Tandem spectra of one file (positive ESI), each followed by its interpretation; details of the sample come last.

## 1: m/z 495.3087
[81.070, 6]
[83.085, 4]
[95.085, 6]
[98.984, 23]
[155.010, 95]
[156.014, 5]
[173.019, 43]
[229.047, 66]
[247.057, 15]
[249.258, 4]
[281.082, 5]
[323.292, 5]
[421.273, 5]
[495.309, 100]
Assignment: Probably LPG O-18:2, C24H47O8P, as [M+H]+. Retention time: 8.1 min.
Annotated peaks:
m/z 495.309 C24H48O8P+ precursor
m/z 421.273 C21H42O6P+ (C3H6O2 lost)
m/z 249.258 C18H33+
m/z 247.057 C6H16O8P+
m/z 229.047 C6H14O7P+
m/z 155.010 C3H8O5P+
m/z 98.984 H4O4P+
m/z 95.085 C7H11+
m/z 83.085 C6H11+
m/z 81.070 C6H9+

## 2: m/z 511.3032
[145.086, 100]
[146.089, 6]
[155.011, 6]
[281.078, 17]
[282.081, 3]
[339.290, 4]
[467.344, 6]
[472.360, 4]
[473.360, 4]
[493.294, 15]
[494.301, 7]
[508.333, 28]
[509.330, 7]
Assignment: Ion formula probably C24H48O9P+. Retention time: 8.1 min.
Annotated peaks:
m/z 493.294 C24H46O8P+ (H2O lost)
m/z 339.290 C21H39O3+ (C3H9O6P lost)
m/z 281.078 C10H18O7P+
m/z 155.011 C3H8O5P+
m/z 145.086 C7H13O3+

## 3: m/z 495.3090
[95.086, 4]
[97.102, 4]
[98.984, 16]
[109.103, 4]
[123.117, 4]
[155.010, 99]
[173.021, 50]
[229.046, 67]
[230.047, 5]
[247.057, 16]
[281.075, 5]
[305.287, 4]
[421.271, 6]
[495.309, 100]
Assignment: Probably LPG O-18:2, C24H47O8P, as [M+H]+. Retention time: 8.1 min.
Annotated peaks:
m/z 495.309 C24H48O8P+ precursor
m/z 421.271 C21H42O6P+ (C3H6O2 lost)
m/z 247.057 C6H16O8P+
m/z 229.046 C6H14O7P+
m/z 173.021 C3H10O6P+
m/z 155.010 C3H8O5P+
m/z 98.984 H4O4P+
m/z 95.086 C7H11+

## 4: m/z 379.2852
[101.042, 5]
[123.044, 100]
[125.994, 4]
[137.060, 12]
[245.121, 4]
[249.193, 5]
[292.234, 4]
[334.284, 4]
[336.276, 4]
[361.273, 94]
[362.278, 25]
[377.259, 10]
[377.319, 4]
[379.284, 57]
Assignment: Ion formula probably C23H39O4+. A better scan would help confirm this. Retention time: 8.1 min.
Annotated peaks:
m/z 379.284 C23H39O4+ precursor
m/z 361.273 C23H37O3+ (H2O lost)
m/z 137.060 C8H9O2+
m/z 123.044 C7H7O2+

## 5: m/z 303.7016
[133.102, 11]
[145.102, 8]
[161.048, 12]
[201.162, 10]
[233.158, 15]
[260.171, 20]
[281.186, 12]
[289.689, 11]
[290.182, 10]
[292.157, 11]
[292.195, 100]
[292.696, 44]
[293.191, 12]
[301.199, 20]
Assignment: Formula: undetermined. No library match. Retention time: 8.1 min.

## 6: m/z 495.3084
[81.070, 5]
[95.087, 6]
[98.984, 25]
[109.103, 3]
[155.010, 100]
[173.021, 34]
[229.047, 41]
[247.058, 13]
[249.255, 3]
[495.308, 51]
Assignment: Likely formula C24H47O8P ([M+H]+, ion C24H48O8P+). Likely class: Glycerophospholipids. Retention time: 8.1 min.
Annotated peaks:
m/z 495.308 C24H48O8P+ precursor
m/z 247.058 C6H16O8P+
m/z 229.047 C6H14O7P+
m/z 173.021 C3H10O6P+
m/z 155.010 C3H8O5P+
m/z 98.984 H4O4P+
m/z 81.070 C6H9+

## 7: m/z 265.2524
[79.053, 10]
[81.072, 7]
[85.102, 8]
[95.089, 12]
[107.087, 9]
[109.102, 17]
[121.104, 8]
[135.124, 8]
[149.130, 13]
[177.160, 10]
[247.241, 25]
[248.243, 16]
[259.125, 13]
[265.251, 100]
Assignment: Composition C18H33O+; not identified further. Retention time: 8.1 min.

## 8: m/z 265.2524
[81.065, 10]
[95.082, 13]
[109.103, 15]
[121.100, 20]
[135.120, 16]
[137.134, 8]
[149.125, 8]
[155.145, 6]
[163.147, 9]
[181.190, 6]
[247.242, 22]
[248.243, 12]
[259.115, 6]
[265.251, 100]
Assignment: Composition C18H33O+; not identified further. A better scan would help confirm this. Retention time: 8.2 min.

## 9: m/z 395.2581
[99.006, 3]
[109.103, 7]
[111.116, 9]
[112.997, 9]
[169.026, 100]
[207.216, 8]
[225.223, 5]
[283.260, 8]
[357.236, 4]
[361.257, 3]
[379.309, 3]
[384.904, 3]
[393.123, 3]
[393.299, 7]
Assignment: Ion formula probably C19H40O6P+. A better scan would help confirm this. Retention time: 8.2 min.
Annotated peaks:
m/z 225.223 C15H29O+ (C4H11O5P lost)
m/z 169.026 C4H10O5P+
m/z 111.116 C8H15+

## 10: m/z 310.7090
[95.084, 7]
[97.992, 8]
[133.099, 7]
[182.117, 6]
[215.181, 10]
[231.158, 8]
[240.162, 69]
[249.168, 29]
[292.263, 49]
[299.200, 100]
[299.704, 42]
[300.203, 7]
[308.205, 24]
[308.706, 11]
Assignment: Formula: undetermined. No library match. Retention time: 8.2 min.

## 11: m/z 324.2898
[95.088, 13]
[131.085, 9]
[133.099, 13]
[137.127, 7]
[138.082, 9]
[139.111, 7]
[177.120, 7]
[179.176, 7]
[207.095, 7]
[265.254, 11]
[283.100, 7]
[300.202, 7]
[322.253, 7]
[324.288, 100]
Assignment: Ion formula probably C20H38NO2+. Retention time: 8.3 min.

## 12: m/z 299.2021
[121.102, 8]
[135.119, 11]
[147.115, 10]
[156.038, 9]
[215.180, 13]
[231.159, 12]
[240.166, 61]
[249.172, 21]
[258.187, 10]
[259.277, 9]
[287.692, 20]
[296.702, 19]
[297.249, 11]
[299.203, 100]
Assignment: Ion formula probably C20H27O2+. A better scan would help confirm this. Some main peaks are unassigned, so the spectrum may be mixed. Retention time: 8.3 min.

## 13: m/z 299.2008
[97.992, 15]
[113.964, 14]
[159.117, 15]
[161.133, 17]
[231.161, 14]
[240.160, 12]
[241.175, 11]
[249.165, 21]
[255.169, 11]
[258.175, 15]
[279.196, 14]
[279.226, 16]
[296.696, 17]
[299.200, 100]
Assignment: Ion formula probably C20H27O2+. Some main peaks are unassigned, so the spectrum may be mixed. Retention time: 8.3 min.

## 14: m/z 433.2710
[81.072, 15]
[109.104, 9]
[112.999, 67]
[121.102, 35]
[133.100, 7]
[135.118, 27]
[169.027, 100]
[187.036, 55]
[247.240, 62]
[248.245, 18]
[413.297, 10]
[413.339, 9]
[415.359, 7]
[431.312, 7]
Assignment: Small ions: 135.118 C10H15+, 121.102 C9H13+. Ranked ion formulas (unconfirmed): C24H37N2O5+ (62% of fragment height). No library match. Retention time: 8.3 min.

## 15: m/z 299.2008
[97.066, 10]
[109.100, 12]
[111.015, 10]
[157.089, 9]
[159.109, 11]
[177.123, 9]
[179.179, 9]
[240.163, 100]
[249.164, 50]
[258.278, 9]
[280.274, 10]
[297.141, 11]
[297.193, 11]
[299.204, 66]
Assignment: Small ions: 97.066 C6H9O+. Formula: undetermined. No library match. Retention time: 8.3 min.

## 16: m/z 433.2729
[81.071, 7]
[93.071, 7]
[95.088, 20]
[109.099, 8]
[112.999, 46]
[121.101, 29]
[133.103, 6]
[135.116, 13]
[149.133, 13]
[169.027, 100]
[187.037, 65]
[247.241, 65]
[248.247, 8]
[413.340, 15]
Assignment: Ion formula probably C22H42O6P+. Retention time: 8.3 min.
Chance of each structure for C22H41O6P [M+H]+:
CCCCCC=CCC=CCCCCCCC=COCC(O)COP(=O)(O)OC (in silico), p=0.14
CCCCCCCCC=CCCCCCCCC(=O)OCC1COP(=O)(OC)O1, p=0.04
not listed, p=0.82
Annotated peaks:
m/z 247.241 C18H31+ (C4H11O6P lost)
m/z 187.037 C4H12O6P+
m/z 149.133 C11H17+
m/z 135.116 C10H15+
m/z 121.101 C9H13+
m/z 112.999 CH6O4P+
m/z 81.071 C6H9+

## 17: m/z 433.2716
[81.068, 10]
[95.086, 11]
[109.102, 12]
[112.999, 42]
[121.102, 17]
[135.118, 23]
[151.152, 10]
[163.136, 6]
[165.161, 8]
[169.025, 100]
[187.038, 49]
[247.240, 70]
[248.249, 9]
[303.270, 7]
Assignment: Ion formula probably C22H42O6P+. Retention time: 8.4 min.
Chance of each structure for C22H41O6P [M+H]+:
CCCCCC=CCC=CCCCCCCC=COCC(O)COP(=O)(O)OC (in silico), p=0.14
CCCCCCCCC=CCCCCCCCC(=O)OCC1COP(=O)(OC)O1, p=0.04
not listed, p=0.82
Annotated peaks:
m/z 303.270 C21H35O+ (CH7O5P lost)
m/z 247.240 C18H31+ (C4H11O6P lost)
m/z 169.025 C4H10O5P+
m/z 135.118 C10H15+
m/z 121.102 C9H13+
m/z 109.102 C8H13+
m/z 95.086 C7H11+

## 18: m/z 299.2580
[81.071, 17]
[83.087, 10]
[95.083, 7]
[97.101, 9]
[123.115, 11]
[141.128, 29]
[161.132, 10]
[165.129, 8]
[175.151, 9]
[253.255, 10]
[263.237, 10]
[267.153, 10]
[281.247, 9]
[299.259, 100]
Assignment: Composition C18H35O3+; not identified further. Retention time: 8.4 min.

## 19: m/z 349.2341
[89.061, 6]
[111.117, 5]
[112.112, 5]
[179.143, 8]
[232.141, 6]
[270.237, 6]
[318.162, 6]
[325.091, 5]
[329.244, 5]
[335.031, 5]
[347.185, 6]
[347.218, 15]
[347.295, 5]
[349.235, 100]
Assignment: Composition C19H34NaO4+; not identified further. This ion alone may not settle the call. Retention time: 8.4 min.

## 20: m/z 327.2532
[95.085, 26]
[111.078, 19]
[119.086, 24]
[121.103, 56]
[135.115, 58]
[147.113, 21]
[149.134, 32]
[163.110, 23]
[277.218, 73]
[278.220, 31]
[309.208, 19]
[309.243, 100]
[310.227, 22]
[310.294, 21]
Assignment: Composition C19H35O4+; not identified further. Some main peaks are unassigned, so the spectrum may be mixed. Retention time: 8.4 min.

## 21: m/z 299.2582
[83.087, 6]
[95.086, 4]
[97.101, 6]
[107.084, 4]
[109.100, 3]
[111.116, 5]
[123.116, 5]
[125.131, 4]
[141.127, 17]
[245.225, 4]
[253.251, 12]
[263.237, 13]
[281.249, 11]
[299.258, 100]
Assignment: Likely formula C18H34O3 ([M+H]+, ion C18H35O3+). Retention time: 8.5 min.
Chance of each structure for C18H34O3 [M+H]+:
10-Oxooctadecanoic acid, CCCCCCCCC(=O)CCCCCCCCC(=O)O, p=0.26
FA 18:1+1O, CCCCCCCCC1OC1CCCCCCCC(=O)O, p=0.05
not listed, p=0.69
Annotated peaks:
m/z 299.258 C18H35O3+ precursor
m/z 281.249 C18H33O2+ (H2O lost)
m/z 263.237 C18H31O+ (2 H2O lost)
m/z 245.225 C18H29+ (3 H2O lost)
m/z 141.127 C9H17O+ (C9H18O2 lost)
m/z 123.116 C9H15+ (C9H20O3 lost)
m/z 111.116 C8H15+ (C10H20O3 lost)
m/z 109.100 C8H13+ (C10H22O3 lost)
m/z 97.101 C7H13+
m/z 95.086 C7H11+

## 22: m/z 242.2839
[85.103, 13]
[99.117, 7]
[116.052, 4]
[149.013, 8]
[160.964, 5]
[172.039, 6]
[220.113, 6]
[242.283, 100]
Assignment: Composition C16H36N+; not identified further. Retention time: 8.5 min.

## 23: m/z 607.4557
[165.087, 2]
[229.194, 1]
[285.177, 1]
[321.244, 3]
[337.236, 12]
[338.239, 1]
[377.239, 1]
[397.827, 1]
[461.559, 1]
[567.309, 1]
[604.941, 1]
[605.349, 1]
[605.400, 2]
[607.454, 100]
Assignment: Ion formula probably C34H64NaO7+. Retention time: 8.5 min.
Annotated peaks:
m/z 607.454 C34H64NaO7+ precursor
m/z 321.244 C20H33O3+
m/z 165.087 C8H14NaO2+

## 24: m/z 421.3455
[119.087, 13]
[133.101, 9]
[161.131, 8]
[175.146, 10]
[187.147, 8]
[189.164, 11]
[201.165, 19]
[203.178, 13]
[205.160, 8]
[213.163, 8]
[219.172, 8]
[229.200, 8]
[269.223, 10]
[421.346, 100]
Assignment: Ion formula probably C30H45O+. Retention time: 8.5 min.
Annotated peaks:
m/z 421.346 C30H45O+ precursor
m/z 213.163 C16H21+
m/z 205.160 C14H21O+
m/z 203.178 C15H23+
m/z 201.165 C15H21+
m/z 189.164 C14H21+
m/z 187.147 C14H19+
m/z 161.131 C12H17+
m/z 133.101 C10H13+

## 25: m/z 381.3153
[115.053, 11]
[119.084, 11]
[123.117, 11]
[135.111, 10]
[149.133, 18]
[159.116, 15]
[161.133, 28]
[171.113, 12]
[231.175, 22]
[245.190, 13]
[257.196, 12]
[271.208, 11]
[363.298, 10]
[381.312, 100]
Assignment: Ranked ion formulas (unconfirmed): C27H41O+ (49% of fragment height). Assuming C27H41O+: main product ions: 245.190 C17H25O+, 231.175 C16H23O+, 161.133 C12H17+, 159.116 C12H15+, 149.133 C11H17+, 123.117 C9H15+. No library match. Retention time: 8.5 min.

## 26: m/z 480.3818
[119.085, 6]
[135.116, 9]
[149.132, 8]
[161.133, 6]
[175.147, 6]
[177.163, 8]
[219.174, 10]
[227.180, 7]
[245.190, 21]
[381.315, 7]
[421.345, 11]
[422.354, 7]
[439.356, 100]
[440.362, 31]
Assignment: Small ions: 161.133 C12H17+, 149.132 C11H17+, 119.085 C9H11+. Ranked ion formulas (unconfirmed): C32H50NO2+ (93% of fragment height). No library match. Retention time: 8.5 min.

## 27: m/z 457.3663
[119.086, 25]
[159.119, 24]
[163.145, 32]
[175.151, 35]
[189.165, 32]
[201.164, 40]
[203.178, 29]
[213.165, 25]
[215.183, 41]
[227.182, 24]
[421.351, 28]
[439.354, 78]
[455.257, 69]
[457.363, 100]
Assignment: Neutral losses: H2O to 439.354. Small ions: 119.086 C9H11+. Formula: undetermined. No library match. Retention time: 8.5 min.

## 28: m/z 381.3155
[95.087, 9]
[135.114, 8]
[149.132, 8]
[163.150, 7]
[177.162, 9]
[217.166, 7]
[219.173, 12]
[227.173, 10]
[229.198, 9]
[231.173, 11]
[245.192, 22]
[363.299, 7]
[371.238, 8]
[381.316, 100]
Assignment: Ion formula probably C27H41O+. Retention time: 8.6 min.

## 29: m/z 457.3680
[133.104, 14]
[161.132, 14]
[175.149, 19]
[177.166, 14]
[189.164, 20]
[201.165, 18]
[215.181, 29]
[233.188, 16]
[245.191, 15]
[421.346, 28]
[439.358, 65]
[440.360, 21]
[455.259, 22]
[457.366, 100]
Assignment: Likely formula C30H48O3 ([M+H]+, ion C30H49O3+). Retention time: 8.6 min.
Annotated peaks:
m/z 457.366 C30H49O3+ precursor
m/z 439.358 C30H47O2+ (H2O lost)
m/z 421.346 C30H45O+ (2 H2O lost)
m/z 245.191 C17H25O+
m/z 215.181 C16H23+
m/z 201.165 C15H21+
m/z 189.164 C14H21+
m/z 175.149 C13H19+
m/z 161.132 C12H17+

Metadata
Source: Mus musculus
Acquired on: maXis
Preparation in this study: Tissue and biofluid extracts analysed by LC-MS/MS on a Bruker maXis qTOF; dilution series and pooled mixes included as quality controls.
Material: cecum
Data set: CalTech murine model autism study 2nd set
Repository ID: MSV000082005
